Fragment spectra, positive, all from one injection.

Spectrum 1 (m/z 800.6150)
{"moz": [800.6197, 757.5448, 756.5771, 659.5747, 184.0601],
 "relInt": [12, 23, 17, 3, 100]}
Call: Tentatively the lipid PE 40:2 (C45H86NO8P, [M+H]+). A better scan would help confirm this. Observed at 1297 s.

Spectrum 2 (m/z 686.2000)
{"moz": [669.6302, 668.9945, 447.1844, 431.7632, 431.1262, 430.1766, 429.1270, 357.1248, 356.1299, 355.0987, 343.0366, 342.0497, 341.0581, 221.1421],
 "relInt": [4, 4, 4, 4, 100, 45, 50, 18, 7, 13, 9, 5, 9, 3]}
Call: Reads as siloxane background ion. A better scan would help confirm this. Observed at 1304 s.

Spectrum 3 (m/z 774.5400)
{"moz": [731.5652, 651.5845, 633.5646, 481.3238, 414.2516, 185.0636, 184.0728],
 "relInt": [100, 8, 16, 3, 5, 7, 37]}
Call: Ion formula probably C45H77NO7P+. A better scan would help confirm this. Observed at 1314 s.

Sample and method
Organism: Homo sapiens
MS platform: LTQ Velos ETD
Study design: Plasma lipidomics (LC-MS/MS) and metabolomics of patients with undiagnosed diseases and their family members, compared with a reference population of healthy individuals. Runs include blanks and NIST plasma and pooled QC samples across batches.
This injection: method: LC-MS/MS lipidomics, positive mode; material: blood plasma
Data set: Undiagnosed Disease Network Study Results, Plasma lipidomics and metabolomics
Keywords: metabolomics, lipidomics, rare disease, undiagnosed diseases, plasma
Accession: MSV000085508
